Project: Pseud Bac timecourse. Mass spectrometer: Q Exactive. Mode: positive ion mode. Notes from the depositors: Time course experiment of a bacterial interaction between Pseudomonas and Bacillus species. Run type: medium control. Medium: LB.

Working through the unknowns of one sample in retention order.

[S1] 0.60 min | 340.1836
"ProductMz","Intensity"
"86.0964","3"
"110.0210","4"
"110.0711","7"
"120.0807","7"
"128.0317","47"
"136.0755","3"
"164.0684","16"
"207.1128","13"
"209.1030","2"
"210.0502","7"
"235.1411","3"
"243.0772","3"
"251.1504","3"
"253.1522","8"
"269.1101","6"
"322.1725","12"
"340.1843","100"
C14H27N3NaO5+; most likely C14H27N3O5 as [M+Na]+. No structure assigned. Another ion of the same compound would help confirm this.

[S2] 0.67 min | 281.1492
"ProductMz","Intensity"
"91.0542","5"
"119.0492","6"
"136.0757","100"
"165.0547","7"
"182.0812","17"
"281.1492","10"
C14H21N2O4+; most likely C14H20N2O4 as [M+H]+. No structure assigned. Likely class: Carboxylic acids and derivatives.
Ranked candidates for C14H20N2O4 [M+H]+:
Val-Tyr, CC(C)C(N)C(=O)NC(Cc1ccc(O)cc1)C(=O)O, p=0.13
2-(5-aminopentanoylamino)-3-(4-hydroxyphenyl)propanoic acid, NCCCCC(=O)NC(Cc1ccc(O)cc1)C(=O)O, p=0.09
Tyrosyl-Valine, CC(C)C(NC(=O)C(N)Cc1ccc(O)cc1)C(=O)O, p=0.06
other, p=0.72

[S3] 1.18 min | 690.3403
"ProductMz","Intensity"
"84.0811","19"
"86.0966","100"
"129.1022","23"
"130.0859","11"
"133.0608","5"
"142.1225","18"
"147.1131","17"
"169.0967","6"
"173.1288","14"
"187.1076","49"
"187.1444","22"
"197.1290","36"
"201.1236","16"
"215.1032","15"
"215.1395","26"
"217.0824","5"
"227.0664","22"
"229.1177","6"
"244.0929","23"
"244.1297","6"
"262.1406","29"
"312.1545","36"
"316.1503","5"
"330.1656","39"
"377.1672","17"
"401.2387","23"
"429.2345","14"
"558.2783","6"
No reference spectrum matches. No confident formula. By mass alone: 129.1022 C6H13N2O+, 86.0966 C5H12N+, 84.0811 C5H10N+. Often a marker: 86.0966 (leucine or isoleucine immonium), 84.0811 (lysine or pipecolate immonium); isomers are possible.

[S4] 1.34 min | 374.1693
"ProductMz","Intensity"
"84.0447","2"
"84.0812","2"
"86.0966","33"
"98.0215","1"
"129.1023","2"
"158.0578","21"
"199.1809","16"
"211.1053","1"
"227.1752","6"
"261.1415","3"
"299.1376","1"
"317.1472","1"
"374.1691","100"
[M+Na]+ of C17H25N3O5; a weak lead is Tyr-Leu-Gly, CC(C)CC(NC(=O)C(N)Cc1ccc(O)cc1)C(=O)NCC(=O)O or something close to it.
Ranked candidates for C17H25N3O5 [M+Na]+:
Tyr-Leu-Gly, CC(C)CC(NC(=O)C(N)Cc1ccc(O)cc1)C(=O)NCC(=O)O, p=0.10
other, p=0.90

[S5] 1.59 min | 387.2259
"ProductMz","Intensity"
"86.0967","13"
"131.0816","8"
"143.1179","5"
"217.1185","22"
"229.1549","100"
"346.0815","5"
C17H31N4O6+; most likely C17H30N4O6 as [M+H]+. No structure assigned.

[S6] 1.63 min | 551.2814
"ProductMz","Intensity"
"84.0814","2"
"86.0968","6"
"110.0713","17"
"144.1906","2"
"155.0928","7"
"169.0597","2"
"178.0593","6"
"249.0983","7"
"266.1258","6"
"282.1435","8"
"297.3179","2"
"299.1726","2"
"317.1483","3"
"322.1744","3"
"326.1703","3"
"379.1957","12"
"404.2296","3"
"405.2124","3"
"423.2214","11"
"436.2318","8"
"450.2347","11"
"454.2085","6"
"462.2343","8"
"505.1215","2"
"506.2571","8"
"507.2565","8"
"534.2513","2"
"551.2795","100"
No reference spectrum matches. No confident formula. By mass alone: 155.0928 C6H11N4O+, 110.0713 C5H8N3+, 86.0968 C5H12N+. Often a marker: 110.0713 (histidine immonium), 86.0968 (leucine or isoleucine immonium); isomers are possible.

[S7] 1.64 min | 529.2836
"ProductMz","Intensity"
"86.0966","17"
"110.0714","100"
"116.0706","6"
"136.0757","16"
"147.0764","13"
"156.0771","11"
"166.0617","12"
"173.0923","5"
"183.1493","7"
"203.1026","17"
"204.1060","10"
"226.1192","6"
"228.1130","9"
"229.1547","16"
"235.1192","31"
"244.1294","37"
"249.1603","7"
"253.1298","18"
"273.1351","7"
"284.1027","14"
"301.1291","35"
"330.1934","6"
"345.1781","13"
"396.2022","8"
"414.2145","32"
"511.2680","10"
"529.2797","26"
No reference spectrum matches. No confident formula. By mass alone: 136.0757 C8H10NO+, 110.0714 C5H8N3+, 86.0966 C5H12N+. Often a marker: 136.0757 (tyrosine immonium), 110.0714 (histidine immonium), 86.0966 (leucine or isoleucine immonium); isomers are possible.

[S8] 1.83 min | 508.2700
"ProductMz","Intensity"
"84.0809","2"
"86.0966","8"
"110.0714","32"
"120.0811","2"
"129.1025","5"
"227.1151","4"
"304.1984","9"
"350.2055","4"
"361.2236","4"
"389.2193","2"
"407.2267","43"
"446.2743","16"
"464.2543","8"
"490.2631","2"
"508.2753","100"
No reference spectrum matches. No confident formula. By mass alone: 129.1025 C6H13N2O+, 110.0714 C5H8N3+, 86.0966 C5H12N+. Often a marker: 110.0714 (histidine immonium), 86.0966 (leucine or isoleucine immonium); isomers are possible.

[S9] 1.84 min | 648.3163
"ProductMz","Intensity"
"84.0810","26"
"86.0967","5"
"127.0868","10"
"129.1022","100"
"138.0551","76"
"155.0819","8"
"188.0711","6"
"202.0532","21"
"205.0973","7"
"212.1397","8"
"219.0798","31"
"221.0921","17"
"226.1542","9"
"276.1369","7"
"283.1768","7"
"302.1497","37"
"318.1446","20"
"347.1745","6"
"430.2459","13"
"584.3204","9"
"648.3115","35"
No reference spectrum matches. No confident formula. By mass alone: 138.0551 C7H8NO2+, 129.1022 C6H13N2O+, 84.0810 C5H10N+. Often a marker: 84.0810 (lysine or pipecolate immonium); isomers are possible.

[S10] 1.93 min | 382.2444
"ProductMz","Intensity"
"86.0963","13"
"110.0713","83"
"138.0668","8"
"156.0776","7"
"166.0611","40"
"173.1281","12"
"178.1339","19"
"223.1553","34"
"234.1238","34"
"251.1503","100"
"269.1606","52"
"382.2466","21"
[M+H]+ of C18H31N5O4; a weak lead is CCC(C)C(N)C(=O)NC(Cc1cnc[nH]1)C(=O)NC(CC(C)C)C(=O)O or something close to it. Likely class: Polypeptides.

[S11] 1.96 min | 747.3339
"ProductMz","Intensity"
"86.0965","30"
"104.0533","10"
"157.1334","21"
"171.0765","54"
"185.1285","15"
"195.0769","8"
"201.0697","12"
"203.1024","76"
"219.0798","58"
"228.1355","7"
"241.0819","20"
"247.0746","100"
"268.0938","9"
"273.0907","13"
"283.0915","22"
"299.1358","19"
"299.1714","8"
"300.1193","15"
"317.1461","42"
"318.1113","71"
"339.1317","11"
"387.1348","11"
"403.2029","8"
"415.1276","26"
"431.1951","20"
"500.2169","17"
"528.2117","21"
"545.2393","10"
C30H51N8O12S+; most likely C30H50N8O12S as [M+H]+. No structure assigned. This scan alone may not settle the call.

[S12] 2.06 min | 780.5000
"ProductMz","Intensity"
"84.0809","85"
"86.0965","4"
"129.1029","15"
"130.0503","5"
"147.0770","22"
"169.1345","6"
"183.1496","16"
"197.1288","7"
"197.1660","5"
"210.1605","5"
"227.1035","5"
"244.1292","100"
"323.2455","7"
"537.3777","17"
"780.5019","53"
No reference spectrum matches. No confident formula. By mass alone: 147.0770 C5H11N2O3+, 129.1029 C6H13N2O+, 84.0809 C5H10N+. Often a marker: 84.0809 (lysine or pipecolate immonium); isomers are possible.

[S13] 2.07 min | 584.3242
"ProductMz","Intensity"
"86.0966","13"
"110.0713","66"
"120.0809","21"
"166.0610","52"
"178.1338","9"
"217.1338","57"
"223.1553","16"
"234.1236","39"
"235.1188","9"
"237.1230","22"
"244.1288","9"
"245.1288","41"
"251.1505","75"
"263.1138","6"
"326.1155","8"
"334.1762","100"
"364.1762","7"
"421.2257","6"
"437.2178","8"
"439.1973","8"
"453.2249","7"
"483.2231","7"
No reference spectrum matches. No confident formula. By mass alone: 120.0809 C8H10N+, 110.0713 C5H8N3+, 86.0966 C5H12N+. Often a marker: 120.0809 (phenylalanine immonium), 110.0713 (histidine immonium); isomers are possible.

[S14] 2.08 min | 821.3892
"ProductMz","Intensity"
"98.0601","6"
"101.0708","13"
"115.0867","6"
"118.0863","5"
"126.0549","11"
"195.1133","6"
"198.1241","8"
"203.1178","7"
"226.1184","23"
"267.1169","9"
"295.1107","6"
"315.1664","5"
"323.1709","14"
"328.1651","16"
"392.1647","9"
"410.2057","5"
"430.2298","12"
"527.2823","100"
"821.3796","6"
Best ion formula, uncertain: C37H57N8O11S+.

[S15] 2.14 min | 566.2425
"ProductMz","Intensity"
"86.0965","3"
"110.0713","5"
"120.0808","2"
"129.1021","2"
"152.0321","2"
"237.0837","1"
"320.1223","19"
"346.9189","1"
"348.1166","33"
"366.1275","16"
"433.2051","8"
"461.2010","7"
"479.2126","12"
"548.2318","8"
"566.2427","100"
Best ion formula, uncertain: C27H37N5NaO5S+. Another ion of the same compound would help confirm this.

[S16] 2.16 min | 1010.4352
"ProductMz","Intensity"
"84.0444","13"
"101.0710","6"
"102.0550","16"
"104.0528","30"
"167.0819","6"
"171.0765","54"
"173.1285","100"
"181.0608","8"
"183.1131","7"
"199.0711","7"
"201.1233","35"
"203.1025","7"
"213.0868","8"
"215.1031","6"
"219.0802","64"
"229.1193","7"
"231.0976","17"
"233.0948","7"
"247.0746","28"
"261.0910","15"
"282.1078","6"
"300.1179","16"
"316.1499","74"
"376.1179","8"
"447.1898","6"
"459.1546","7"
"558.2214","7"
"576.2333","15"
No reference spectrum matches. No confident formula. By mass alone: 173.1285 C8H17N2O2+, 171.0765 C7H11N2O3+, 102.0550 C4H8NO2+.

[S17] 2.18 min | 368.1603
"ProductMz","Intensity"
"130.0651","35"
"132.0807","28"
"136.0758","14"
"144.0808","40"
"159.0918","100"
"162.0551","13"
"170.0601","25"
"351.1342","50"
[M+H]+ of C20H21N3O4; probably Tryptophyltyrosine, NC(Cc1c[nH]c2ccccc12)C(=O)NC(Cc1ccc(O)cc1)C(=O)O or a near isomer. Likely class: Carboxylic acids and derivatives.
Ranked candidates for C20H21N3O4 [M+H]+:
Tryptophyltyrosine, NC(Cc1c[nH]c2ccccc12)C(=O)NC(Cc1ccc(O)cc1)C(=O)O, p=0.72
YW dipeptide, NC(Cc1ccc(O)cc1)C(=O)NC(Cc1c[nH]c2ccccc12)C(=O)O, p=0.04
other, p=0.24

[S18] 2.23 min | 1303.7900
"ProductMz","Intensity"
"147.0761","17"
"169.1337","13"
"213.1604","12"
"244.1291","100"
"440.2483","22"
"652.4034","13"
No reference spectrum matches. No confident formula. By mass alone: 169.1337 C9H17N2O+, 147.0761 C5H11N2O3+.

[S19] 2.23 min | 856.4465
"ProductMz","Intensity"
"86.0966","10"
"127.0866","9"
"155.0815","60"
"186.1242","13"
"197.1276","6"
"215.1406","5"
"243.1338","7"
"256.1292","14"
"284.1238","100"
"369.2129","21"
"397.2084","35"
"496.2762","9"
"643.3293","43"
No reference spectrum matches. No confident formula. By mass alone: 155.0815 C7H11N2O2+, 127.0866 C6H11N2O+, 86.0966 C5H12N+.
